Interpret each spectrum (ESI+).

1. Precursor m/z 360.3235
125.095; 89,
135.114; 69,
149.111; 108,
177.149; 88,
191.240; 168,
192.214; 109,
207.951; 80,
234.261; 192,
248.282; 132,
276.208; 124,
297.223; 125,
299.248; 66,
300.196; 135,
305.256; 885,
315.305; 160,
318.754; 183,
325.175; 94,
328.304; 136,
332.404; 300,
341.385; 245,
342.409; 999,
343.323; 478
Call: Tentative composition C22H43NNaO+. This ion alone may not settle the call. Retention time: 39.4 min.

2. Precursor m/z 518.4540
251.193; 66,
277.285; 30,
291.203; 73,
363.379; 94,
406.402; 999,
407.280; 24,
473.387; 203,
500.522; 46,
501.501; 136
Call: Formula candidates: C33H60NO3+ (43% of fragment height). Retention time: 39.7 min.

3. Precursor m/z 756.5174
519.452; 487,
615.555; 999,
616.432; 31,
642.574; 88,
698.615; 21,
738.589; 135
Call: The ion is C41H75NO9P+. This scan alone may not settle the call. Retention time: 40.5 min.

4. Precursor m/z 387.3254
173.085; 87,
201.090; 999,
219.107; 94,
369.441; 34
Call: Formula candidates: C26H43O2+ (49% of fragment height). Retention time: 41.2 min.

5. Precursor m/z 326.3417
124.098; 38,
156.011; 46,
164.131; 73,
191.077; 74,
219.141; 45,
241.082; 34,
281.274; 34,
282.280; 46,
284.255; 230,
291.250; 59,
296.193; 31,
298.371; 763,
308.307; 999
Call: Tentative composition C21H44NO+. Confidence 0.73. Retention time: 41.2 min.
Annotated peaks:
282.280: C18H36NO+ loss of C3H8

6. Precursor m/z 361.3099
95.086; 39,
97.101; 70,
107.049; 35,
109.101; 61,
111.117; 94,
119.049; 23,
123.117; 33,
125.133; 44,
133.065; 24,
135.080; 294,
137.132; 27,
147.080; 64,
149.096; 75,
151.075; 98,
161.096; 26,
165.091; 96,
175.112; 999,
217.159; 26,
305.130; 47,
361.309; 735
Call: Formula candidates: C24H41O2+ (96% of fragment height). If C24H41O2+: fragment formulas: 175.112 C12H15O+, 165.091 C10H13O2+, 151.075 C9H11O2+, 149.096 C10H13O+, 147.080 C10H11O+, 135.080 C9H11O+, 125.133 C9H17+, 111.117 C8H15+, 109.101 C8H13+, 97.101 C7H13+. Retention time: 41.5 min.

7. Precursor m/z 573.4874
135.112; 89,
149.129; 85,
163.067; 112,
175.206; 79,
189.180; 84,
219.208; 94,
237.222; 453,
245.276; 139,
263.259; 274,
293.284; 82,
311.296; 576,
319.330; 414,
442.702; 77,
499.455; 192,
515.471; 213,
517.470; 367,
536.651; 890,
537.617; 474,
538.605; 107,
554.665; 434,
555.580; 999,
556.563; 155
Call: Tentative composition C37H65O4+. Some main peaks are unassigned, so the spectrum may be mixed. Retention time: 41.5 min.

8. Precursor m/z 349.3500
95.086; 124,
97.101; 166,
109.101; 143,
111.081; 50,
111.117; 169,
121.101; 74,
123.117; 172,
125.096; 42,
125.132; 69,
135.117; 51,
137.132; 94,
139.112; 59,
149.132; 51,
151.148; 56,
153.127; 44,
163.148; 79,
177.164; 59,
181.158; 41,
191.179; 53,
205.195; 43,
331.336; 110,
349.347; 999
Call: By mass alone: 149.132 C11H17+, 137.132 C10H17+, 135.117 C10H15+, 125.132 C9H17+, 123.117 C9H15+, 121.101 C9H13+, 111.117 C8H15+, 109.101 C8H13+, 97.101 C7H13+, 95.086 C7H11+. Retention time: 41.9 min.

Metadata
Sample origin: Homo sapiens
Acquired on: LTQ Orbitrap Velos
Method: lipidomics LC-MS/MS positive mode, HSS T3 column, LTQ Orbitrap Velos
Time: 0 h
Treatment: mock infection
Material: primary human airway epithelial cells
Study: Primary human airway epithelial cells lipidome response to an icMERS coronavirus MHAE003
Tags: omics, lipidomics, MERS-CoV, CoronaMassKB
